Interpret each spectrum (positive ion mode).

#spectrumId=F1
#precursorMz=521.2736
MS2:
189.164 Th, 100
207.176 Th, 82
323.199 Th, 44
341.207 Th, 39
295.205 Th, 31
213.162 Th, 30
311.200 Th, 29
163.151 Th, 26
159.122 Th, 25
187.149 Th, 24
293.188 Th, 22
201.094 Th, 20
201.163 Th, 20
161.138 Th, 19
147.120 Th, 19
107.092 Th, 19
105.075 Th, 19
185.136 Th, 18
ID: No confident match or formula. It comes off at 291 s.

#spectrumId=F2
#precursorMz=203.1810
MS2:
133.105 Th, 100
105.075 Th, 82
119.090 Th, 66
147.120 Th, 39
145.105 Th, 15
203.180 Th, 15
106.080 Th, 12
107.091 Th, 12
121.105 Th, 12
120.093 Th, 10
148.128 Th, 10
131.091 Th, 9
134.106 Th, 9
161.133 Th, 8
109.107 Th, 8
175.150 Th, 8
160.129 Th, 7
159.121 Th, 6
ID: Ion formula C15H23+; adduct and structure open. Much of the strong signal is not assigned to this ion. It comes off at 290 s.

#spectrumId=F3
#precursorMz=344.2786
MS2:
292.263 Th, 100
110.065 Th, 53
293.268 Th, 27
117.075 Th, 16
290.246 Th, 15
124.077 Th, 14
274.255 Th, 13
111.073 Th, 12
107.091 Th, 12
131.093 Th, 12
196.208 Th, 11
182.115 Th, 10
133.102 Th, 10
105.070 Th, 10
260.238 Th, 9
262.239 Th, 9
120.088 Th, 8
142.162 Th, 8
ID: Ion formula C19H38NO4+; adduct and structure open. It comes off at 297 s.

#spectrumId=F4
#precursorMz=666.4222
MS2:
275.176 Th, 100
388.259 Th, 58
100.118 Th, 53
501.342 Th, 53
247.181 Th, 49 = C15H23N2O+
502.345 Th, 17
276.179 Th, 17
389.262 Th, 15
357.215 Th, 10 = C16H29N4O5+
248.184 Th, 8
279.171 Th, 8 = C15H23N2O3+
210.150 Th, 7 = C12H20NO2+
227.175 Th, 6
ID: Ion C37H56N5O6+, likely [M+H]+ of C37H55N5O6; structure open. Class: Carboxylic acids and derivatives. It comes off at 270 s.

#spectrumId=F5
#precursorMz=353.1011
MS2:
279.065 Th, 100 = C17H11O4+ (loss of C3H6O2)
223.076 Th, 42 = C15H11O2+
251.071 Th, 25 = C16H11O3+
280.068 Th, 17
224.079 Th, 8
195.081 Th, 8 = C14H11O+
114.133 Th, 6
252.077 Th, 5
353.100 Th, 4 = precursor
ID: Ion C20H17O6+, likely [M+H]+ of C20H16O6; structure open. It comes off at 256 s.

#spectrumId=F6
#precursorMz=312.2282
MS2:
183.150 Th, 100 = C10H19N2O+
211.145 Th, 95 = C11H19N2O2+
217.124 Th, 24
215.176 Th, 20 = C11H23N2O2+ (loss of C5H7NO)
171.118 Th, 14 = C13H15+
199.113 Th, 13
212.150 Th, 13
184.156 Th, 11
189.129 Th, 10 = C13H17O+
161.135 Th, 9
245.117 Th, 9
118.127 Th, 8
191.106 Th, 7
131.089 Th, 6
203.072 Th, 6
227.109 Th, 6
159.084 Th, 5
143.089 Th, 5
ID: Ion C16H30N3O3+, likely [M+H]+ of C16H29N3O3; structure open. It comes off at 237 s.
Candidates for C16H29N3O3 [M+H]+, with the chance of each: CCC(C)C(NC(=O)C1CCCN1)C(=O)NC(C=O)C(C)C, p=0.08; CC(C)CC(NC(=O)C1CCCN1)C(=O)NC(C=O)C(C)C (in silico), p=0.03; other, p=0.89

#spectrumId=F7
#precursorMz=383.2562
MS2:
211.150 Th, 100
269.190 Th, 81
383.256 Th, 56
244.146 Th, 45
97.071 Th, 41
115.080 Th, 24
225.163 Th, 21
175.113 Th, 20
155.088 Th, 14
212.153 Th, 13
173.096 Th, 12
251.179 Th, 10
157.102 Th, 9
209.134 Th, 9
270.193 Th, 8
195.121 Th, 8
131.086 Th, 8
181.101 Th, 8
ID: Low-mass fragments fit 157.102 C12H13+, 131.086 C10H11+. It comes off at 299 s.

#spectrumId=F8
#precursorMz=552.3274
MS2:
184.075 Th, 100 = C5H15NO4P+
312.119 Th, 14
104.112 Th, 13
423.238 Th, 6
256.094 Th, 5 = C8H19NO6P+
185.077 Th, 5
326.135 Th, 5
299.111 Th, 4
ID: Tentatively the lipid LPC 18:2;O2 (C26H50NO9P, [M+H]+). It comes off at 298 s.

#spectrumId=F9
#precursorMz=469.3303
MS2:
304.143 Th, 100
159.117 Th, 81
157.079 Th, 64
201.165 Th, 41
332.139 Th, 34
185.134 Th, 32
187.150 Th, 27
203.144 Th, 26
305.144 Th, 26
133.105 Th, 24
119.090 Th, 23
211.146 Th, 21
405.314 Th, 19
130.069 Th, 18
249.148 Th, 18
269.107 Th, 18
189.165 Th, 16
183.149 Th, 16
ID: Ion C30H45O4+, likely [M+H]+ of C30H44O4; structure open. Much of the strong signal is not assigned to this ion. It comes off at 276 s.

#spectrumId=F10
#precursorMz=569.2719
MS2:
303.120 Th, 100
289.141 Th, 42 = C15H22NaO4+
291.156 Th, 26 = C15H24NaO4+
304.123 Th, 13
217.123 Th, 10 = C14H17O2+
292.161 Th, 7
290.149 Th, 6
321.128 Th, 4
287.123 Th, 4
ID: Tentative composition C30H42NaO9+. It comes off at 255 s.

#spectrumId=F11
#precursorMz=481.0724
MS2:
231.014 Th, 100
159.117 Th, 37 = C12H15+
251.068 Th, 28
178.064 Th, 21 = C10H10O3+•
141.033 Th, 19
110.075 Th, 19
120.084 Th, 17
233.011 Th, 16
232.019 Th, 14
198.036 Th, 12
234.061 Th, 11
114.131 Th, 10
441.259 Th, 9
114.095 Th, 9
109.034 Th, 8
221.076 Th, 8
188.063 Th, 8
149.077 Th, 8
ID: Ion C20H21N2O8S2+, likely [M+H]+ of C20H20N2O8S2; structure open. A better scan would help confirm this. It comes off at 248 s.
Candidates for C20H20N2O8S2 [M+H]+, with the chance of each: Gliovirin, COc1ccc(C2SSC34CC56OC5C=CC(O)C6ON3C(=O)C2NC4=O)c(O)c1OC, p=0.13; COc1ccc(C2SC3NC(=O)C4(CC56OC5C=CC(O)C6ON4C3=O)S2)c(O)c1OC, p=0.04; other, p=0.83

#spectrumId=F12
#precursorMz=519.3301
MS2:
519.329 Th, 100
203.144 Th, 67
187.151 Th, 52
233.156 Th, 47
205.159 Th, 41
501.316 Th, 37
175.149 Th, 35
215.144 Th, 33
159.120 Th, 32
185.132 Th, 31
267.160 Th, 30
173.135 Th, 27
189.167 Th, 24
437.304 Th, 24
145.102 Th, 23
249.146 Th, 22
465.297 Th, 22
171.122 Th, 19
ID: Low-mass fragments fit 145.102 C11H13+. It comes off at 249 s.

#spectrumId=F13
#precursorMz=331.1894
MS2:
203.108 Th, 100 = C13H15O2+
159.082 Th, 27 = C11H11O+
171.082 Th, 17 = C12H11O+
331.192 Th, 16 = precursor
204.110 Th, 14
313.179 Th, 13 = C20H25O3+ (loss of H2O)
215.106 Th, 12 = C14H15O2+
145.067 Th, 10
229.125 Th, 8 = C15H17O2+
267.175 Th, 7 = C19H23O+ (loss of CH2O2 + H2O)
185.099 Th, 7
211.113 Th, 7 = C15H15O+
157.069 Th, 5
157.105 Th, 5
173.100 Th, 5
285.149 Th, 5 = C18H21O3+ (loss of C2H6O)
209.132 Th, 5
143.091 Th, 5
ID: Likely 15-Hydroxy-7-oxodehydroabietic acid, CC(C)(O)c1ccc2c(c1)C(=O)CC1C(C)(C(=O)O)CCCC21C or a close isomer (C20H26O4, [M+H]+). Class: Prenol lipids. It comes off at 275 s.
Candidates for C20H26O4 [M+H]+, with the chance of each: 15-Hydroxy-7-oxodehydroabietic acid, CC(C)(O)c1ccc2c(c1)C(=O)CC1C(C)(C(=O)O)CCCC21C, p=0.32; other, p=0.68

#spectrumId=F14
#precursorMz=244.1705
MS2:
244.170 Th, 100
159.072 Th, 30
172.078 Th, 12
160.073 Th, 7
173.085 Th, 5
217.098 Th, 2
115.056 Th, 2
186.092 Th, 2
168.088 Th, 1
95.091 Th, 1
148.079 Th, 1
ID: Tentative composition C16H22NO+. A better scan would help confirm this. It comes off at 286 s.

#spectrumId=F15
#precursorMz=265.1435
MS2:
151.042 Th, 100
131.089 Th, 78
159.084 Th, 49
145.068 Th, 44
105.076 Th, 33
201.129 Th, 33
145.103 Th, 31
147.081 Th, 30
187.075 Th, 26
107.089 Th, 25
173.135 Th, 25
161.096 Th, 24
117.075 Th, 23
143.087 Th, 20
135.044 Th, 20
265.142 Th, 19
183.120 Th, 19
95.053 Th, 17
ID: Ion C15H21O4+, likely [M+H]+ of C15H20O4; structure open. Much of the strong signal is not assigned to this ion. It comes off at 219 s.

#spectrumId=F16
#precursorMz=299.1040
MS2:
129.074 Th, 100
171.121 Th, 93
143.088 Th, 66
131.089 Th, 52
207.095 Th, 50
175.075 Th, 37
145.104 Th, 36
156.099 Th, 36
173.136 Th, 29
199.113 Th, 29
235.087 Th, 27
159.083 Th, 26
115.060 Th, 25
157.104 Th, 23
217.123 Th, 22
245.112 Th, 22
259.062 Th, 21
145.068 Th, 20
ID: No annotation. It comes off at 258 s.

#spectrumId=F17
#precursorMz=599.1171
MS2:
599.117 Th, 100 = precursor
300.063 Th, 73 = C16H12O6+•
557.107 Th, 70 = C30H21O11+ (loss of C2H2O)
258.052 Th, 40 = C14H10O5+•
558.112 Th, 28
515.096 Th, 15 = C28H19O10+ (loss of C4H4O2)
301.065 Th, 9
539.092 Th, 6
556.093 Th, 5
259.058 Th, 5
229.048 Th, 5
514.091 Th, 5
358.183 Th, 4
217.120 Th, 4
369.210 Th, 3
ID: Tentative composition C32H23O12+. Class: Naphthopyrans. It comes off at 290 s.

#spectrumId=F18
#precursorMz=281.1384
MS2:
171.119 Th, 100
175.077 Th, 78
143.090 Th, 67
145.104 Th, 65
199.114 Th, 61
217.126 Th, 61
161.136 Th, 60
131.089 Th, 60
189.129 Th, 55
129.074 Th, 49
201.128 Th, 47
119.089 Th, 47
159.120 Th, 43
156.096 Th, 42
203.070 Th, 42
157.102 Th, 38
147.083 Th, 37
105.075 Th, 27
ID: Ion formula C15H21O5+; adduct and structure open. A better scan would help confirm this. Much of the strong signal is not assigned to this ion. It comes off at 238 s.

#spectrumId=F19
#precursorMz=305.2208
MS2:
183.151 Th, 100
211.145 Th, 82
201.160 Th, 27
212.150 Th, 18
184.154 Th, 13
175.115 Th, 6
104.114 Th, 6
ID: Tentative formulas, best first: C18H29N2O2+, score 0.20. It comes off at 223 s.

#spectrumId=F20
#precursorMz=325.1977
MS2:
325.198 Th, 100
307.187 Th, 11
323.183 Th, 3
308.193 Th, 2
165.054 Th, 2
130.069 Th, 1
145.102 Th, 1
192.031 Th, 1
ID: Tentative composition C16H30NaO5+. A better scan would help confirm this. It comes off at 271 s.

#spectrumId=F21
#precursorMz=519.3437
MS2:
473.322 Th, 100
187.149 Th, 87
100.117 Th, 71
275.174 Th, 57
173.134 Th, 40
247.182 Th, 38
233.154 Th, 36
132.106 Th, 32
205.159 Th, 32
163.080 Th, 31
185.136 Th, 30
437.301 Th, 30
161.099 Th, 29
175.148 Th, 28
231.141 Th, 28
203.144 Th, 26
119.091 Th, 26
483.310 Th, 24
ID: Low-mass fragments fit 173.134 C13H17+. It comes off at 245 s.

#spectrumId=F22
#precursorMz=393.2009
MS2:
234.113 Th, 100 = C13H16NO3+
178.052 Th, 34 = C9H8NO3+
166.053 Th, 17 = C11H6N2+•
235.116 Th, 17
ID: Tentative composition C20H29N2O6+. It comes off at 230 s.

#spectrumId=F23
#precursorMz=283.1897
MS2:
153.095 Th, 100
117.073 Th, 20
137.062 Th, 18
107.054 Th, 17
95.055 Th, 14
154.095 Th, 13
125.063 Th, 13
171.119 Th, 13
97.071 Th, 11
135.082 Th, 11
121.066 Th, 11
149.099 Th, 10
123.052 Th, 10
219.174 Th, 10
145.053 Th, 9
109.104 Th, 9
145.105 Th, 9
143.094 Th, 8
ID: Ion formula C16H27O4+; adduct and structure open. Much of the strong signal is not assigned to this ion. It comes off at 265 s.

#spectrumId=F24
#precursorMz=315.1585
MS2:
187.077 Th, 100 = C12H11O2+
213.092 Th, 21 = C14H13O2+
199.077 Th, 16 = C13H11O2+
188.081 Th, 11
171.082 Th, 6 = C12H11O+
157.067 Th, 6
269.155 Th, 4 = C18H21O2+ (loss of CH2O2)
227.143 Th, 4 = C16H19O+ (loss of C3H4O3)
315.158 Th, 4 = precursor
ID: Tentatively CC(=O)c1ccc2c(c1)C(=O)CC1C(C)(C(=O)O)CCCC21C (C19H22O4, [M+H]+). It comes off at 279 s.
Candidates for C19H22O4 [M+H]+, with the chance of each: CC(=O)c1ccc2c(c1)C(=O)CC1C(C)(C(=O)O)CCCC21C, p=0.60; other, p=0.40

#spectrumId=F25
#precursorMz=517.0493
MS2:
178.065 Th, 100 = C13H8N+
192.067 Th, 92 = C10H10NO3+
231.014 Th, 91
287.043 Th, 87
221.082 Th, 64 = C12H13O4+
203.072 Th, 42 = C12H11O3+
205.061 Th, 28 = C10H9N2O3+
424.099 Th, 22 = C18H20N2O8S+•
217.123 Th, 20 = C14H17O2+
175.079 Th, 17 = C8H15O2S+
289.038 Th, 16
245.118 Th, 15 = C15H17O3+
234.067 Th, 13
109.034 Th, 12 = C3H9O2S+
263.133 Th, 11
426.095 Th, 11 = C19H21ClNO8+ (loss of CHNS2)
179.065 Th, 10
198.034 Th, 10
ID: Ion C20H22ClN2O8S2+, likely [M+H]+ of C20H21ClN2O8S2; structure open. It comes off at 225 s.
Candidates for C20H21ClN2O8S2 [M+H]+, with the chance of each: COc1ccc(C2SSC34CC5(O)C(Cl)C=CC(O)C5ON3C(=O)C2NC4=O)c(O)c1OC, p=0.41; COc1cc(C2SSC34CC5(O)C(Cl)C=CC(O)C5ON3C(=O)C2NC4=O)cc(O)c1OC, p=0.07; COc1cc(OC)c(O)c(C2SSC34CC5(O)C(Cl)C=CC(O)C5ON3C(=O)C2NC4=O)c1, p=0.06; other, p=0.46

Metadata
Species: Trachymyrmex septentrionalis fungus garden with Trichoderma
Mass spectrometer: impact
Sample metadata: treatment: Trichoderma sp. JKS1884; material: fungus garden; extract: dichloromethane-methanol 2:1
Title: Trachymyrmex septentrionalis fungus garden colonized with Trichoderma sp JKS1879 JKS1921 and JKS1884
Tags: Fungus garden, Trichoderma
Accession: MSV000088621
